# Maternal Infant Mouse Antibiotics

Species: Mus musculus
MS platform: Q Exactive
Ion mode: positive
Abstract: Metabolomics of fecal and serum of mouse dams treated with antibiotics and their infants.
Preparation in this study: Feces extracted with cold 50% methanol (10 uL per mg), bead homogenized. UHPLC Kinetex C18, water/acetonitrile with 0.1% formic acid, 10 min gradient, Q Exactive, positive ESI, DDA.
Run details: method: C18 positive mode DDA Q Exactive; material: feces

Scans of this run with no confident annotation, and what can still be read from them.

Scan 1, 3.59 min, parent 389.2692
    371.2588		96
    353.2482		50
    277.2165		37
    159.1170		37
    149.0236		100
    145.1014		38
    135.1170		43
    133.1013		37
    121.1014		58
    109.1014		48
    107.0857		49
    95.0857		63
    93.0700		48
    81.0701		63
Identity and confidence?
Mass differences fit H2O to 371.2588, 2 H2O to 353.2482. Small ions: 159.1170 C12H15+, 145.1014 C11H13+, 135.1170 C10H15+, 133.1013 C10H13+, 109.1014 C8H13+, 107.0857 C8H11+, 95.0857 C7H11+, 93.0700 C7H9+, 81.0701 C6H9+.

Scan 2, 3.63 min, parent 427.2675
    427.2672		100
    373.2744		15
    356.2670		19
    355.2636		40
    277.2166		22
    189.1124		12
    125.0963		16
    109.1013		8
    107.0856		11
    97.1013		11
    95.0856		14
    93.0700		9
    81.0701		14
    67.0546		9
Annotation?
Ion formula C21H40NaO7+; adduct and structure open. Class: Fatty Acyls. Another ion of the same compound would help confirm this.
Annotated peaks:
67.0546: C5H7+
81.0701: C6H9+
93.0700: C7H9+
95.0856: C7H11+
97.1013: C7H13+
107.0856: C8H11+
109.1013: C8H13+
125.0963: C8H13O+
189.1124: C9H17O4+
277.2166: C18H29O2+
427.2672: C21H40NaO7+ precursor

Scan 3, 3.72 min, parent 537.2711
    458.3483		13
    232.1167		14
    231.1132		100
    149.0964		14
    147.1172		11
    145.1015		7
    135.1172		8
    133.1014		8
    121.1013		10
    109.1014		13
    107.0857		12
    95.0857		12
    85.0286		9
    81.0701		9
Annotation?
Tentative composition C29H37N4O6+. Another ion of the same compound would help confirm this.
Annotated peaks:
81.0701: C6H9+
85.0286: C4H5O2+
95.0857: C7H11+
107.0857: C8H11+
109.1014: C8H13+
133.1014: C10H13+
135.1172: C10H15+
145.1015: C11H13+
147.1172: C11H15+
149.0964: C10H13O+
231.1132: C13H15N2O2+

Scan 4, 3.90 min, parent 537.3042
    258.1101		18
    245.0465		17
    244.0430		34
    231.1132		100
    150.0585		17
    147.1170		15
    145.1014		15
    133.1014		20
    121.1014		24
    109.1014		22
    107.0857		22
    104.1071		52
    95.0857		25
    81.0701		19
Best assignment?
Tentative composition C28H42N4NaO5+. Another ion of the same compound would help confirm this.
Annotated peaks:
81.0701: C6H9+
95.0857: C7H11+
104.1071: C5H14NO+
107.0857: C8H11+
109.1014: C8H13+
133.1014: C10H13+
145.1014: C11H13+
147.1170: C11H15+
231.1132: C13H15N2O2+
258.1101: C13H17NNaO3+

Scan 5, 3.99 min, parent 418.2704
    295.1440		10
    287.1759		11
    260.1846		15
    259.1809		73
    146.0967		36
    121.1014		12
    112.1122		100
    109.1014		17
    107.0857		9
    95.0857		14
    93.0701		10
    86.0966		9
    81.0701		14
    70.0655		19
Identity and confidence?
Formula candidates: C23H36N3O4+ 0.52. If right, neutral C23H35N3O4, [M+H]+. Assuming C23H36N3O4+: peaks explained: 287.1759 C17H23N2O2+, 259.1809 C16H23N2O+, 146.0967 C10H12N+, 112.1122 C7H14N+, 109.1014 C8H13+, 107.0857 C8H11+, 95.0857 C7H11+, 93.0701 C7H9+, 86.0966 C5H12N+, 81.0701 C6H9+, 70.0655 C4H8N+.

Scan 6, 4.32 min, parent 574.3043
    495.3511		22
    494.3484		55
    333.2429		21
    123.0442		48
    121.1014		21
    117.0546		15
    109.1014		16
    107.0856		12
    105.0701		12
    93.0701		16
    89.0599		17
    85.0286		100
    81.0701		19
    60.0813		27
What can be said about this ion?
Likely formula C28H47NO9S ([M+H]+, ion C28H48NO9S+). A better scan would help confirm this.
Candidates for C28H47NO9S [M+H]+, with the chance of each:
C[N+](C)(C)CC(CC(=O)[O-])OC(=O)CCCCCCCCCCCCCCc1cc(O)cc(OS(=O)(=O)O)c1 (in silico) 0.18
not listed 0.82
Annotated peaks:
60.0813: C3H10N+
81.0701: C6H9+
85.0286: C4H5O2+
89.0599: C4H9O2+
93.0701: C7H9+
105.0701: C8H9+
107.0856: C8H11+
109.1014: C8H13+
117.0546: C5H9O3+
123.0442: C7H7O2+
333.2429: C21H33O3+
494.3484: C28H48NO6+ (loss of SO3)

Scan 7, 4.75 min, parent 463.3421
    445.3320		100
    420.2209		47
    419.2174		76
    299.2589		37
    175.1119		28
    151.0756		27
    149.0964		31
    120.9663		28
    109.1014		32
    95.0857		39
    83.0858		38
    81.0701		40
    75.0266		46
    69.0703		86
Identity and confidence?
Tentative composition C28H47O5+.
Annotated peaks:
69.0703: C5H9+
81.0701: C6H9+
83.0858: C6H11+
95.0857: C7H11+
109.1014: C8H13+
149.0964: C10H13O+
151.0756: C9H11O2+
175.1119: C12H15O+
299.2589: C18H35O3+
445.3320: C28H45O4+ (loss of H2O)

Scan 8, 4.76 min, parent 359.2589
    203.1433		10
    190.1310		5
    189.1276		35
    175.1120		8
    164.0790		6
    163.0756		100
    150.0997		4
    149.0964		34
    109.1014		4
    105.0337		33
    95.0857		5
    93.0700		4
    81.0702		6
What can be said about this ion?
Tentative composition C23H35O3+.
Annotated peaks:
81.0702: C6H9+
93.0700: C7H9+
95.0857: C7H11+
105.0337: C7H5O+
109.1014: C8H13+
149.0964: C10H13O+
163.0756: C10H11O2+
175.1120: C12H15O+
189.1276: C13H17O+
203.1433: C14H19O+

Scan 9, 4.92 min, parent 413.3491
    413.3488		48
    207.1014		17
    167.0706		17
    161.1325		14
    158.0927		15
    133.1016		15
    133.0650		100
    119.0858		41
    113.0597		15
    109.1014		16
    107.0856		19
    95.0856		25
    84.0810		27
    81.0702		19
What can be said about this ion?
[M+H]+ of C22H44N4O3; probably C16:0 N-Acyl Arginine, CCCCCCCCCCCCCCCC(=O)NC(CCCN=C(N)N)C(=O)O or a near isomer. Class: Carboxylic acids and derivatives. A better scan would help confirm this.
Candidates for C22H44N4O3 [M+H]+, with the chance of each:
C16:0 N-Acyl Arginine, CCCCCCCCCCCCCCCC(=O)NC(CCCN=C(N)N)C(=O)O 0.74
not listed 0.26
Annotated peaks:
81.0702: C6H9+
84.0810: C5H10N+
95.0856: C7H11+
107.0856: C8H11+
109.1014: C8H13+
113.0597: C6H9O2+
119.0858: C9H11+
133.0650: C9H9O+
133.1016: C10H13+
158.0927: C6H12N3O2+
161.1325: C12H17+
167.0706: C9H11O3+
207.1014: C12H15O3+
413.3488: C22H45N4O3+ precursor

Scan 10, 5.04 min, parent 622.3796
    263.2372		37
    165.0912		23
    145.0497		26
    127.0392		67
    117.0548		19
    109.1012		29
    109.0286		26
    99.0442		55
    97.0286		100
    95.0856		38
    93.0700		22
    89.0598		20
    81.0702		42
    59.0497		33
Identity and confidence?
[M+NH4]+ of C30H52O12; a weak lead is CCCCCC=CCC=CCCCCCCCC(=O)OCC1OC(OC2OC(CO)C(O)C(O)C2O)C(O)C(O)C1O or something close to it.
Candidates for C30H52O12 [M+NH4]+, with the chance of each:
CCCCCC=CCC=CCCCCCCCC(=O)OCC1(OC2OC(CO)C(O)C(O)C2O)OC(CO)C(O)C1O 0.06
CCCCCC=CCC=CCCCCCCCC(=O)OCC1OC(OC2(CO)OC(CO)C(O)C2O)C(O)C(O)C1O 0.06
CCCCCC=CCC=CCCCCCCCC(=O)OCC1OC(CO)(OC2OC(CO)C(O)C(O)C2O)C(O)C1O 0.03
CCCCCC=CCC=CCCCCCCCC(=O)OCC1OC(OC2OC(CO)C(O)C(O)C2O)C(O)C(O)C1O 0.03
not listed 0.82
Annotated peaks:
59.0497: C3H7O+
81.0702: C6H9+
89.0598: C4H9O2+
93.0700: C7H9+
95.0856: C7H11+
97.0286: C5H5O2+
99.0442: C5H7O2+
109.0286: C6H5O2+
109.1012: C8H13+
117.0548: C5H9O3+
127.0392: C6H7O3+
145.0497: C6H9O4+
165.0912: C10H13O2+
263.2372: C18H31O+

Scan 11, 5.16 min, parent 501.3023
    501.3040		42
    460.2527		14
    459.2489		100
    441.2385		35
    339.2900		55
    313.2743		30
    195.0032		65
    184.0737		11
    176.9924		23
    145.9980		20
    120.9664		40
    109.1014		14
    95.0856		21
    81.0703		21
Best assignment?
Small ions: 109.1014 C8H13+, 95.0856 C7H11+, 81.0703 C6H9+.

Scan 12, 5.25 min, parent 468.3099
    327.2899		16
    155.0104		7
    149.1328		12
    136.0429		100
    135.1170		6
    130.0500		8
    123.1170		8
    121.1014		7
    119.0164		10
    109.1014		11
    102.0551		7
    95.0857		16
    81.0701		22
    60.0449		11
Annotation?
Tentative composition C22H47NO7P+.
Annotated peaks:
60.0449: C2H6NO+
81.0701: C6H9+
95.0857: C7H11+
102.0551: C4H8NO2+
109.1014: C8H13+
123.1170: C9H15+
130.0500: C5H8NO3+
135.1170: C10H15+
149.1328: C11H17+
155.0104: C3H8O5P+
327.2899: C20H39O3+

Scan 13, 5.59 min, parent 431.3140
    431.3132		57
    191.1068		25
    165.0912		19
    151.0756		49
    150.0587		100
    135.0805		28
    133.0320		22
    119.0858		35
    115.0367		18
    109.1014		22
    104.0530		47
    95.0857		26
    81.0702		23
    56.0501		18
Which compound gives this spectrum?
Tentative composition C25H44NaO4+. Another ion of the same compound would help confirm this.
Annotated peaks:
81.0702: C6H9+
95.0857: C7H11+
109.1014: C8H13+
115.0367: C3H8NaO3+
119.0858: C9H11+
135.0805: C9H11O+
151.0756: C9H11O2+
165.0912: C10H13O2+
191.1068: C12H15O2+
431.3132: C25H44NaO4+ precursor

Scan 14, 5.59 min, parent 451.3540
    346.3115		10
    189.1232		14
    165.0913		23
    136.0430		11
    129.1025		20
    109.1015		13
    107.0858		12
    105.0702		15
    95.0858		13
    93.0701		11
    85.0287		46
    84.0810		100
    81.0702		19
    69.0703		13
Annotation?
Tentative composition C26H47N2O4+.
Annotated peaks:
69.0703: C5H9+
81.0702: C6H9+
84.0810: C5H10N+
85.0287: C4H5O2+
93.0701: C7H9+
95.0858: C7H11+
105.0702: C8H9+
107.0858: C8H11+
109.1015: C8H13+
129.1025: C6H13N2O+
165.0913: C10H13O2+
189.1232: C8H17N2O3+
346.3115: C23H40NO+

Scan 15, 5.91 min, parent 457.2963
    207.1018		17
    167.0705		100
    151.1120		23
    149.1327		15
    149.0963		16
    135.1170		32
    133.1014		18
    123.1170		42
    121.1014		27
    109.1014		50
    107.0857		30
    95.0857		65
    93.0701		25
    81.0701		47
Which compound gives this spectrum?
Tentative composition C28H41O5+.
Annotated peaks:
81.0701: C6H9+
93.0701: C7H9+
95.0857: C7H11+
107.0857: C8H11+
109.1014: C8H13+
123.1170: C9H15+
133.1014: C10H13+
135.1170: C10H15+
149.0963: C10H13O+
149.1327: C11H17+
151.1120: C10H15O+
167.0705: C9H11O3+
207.1018: C12H15O3+
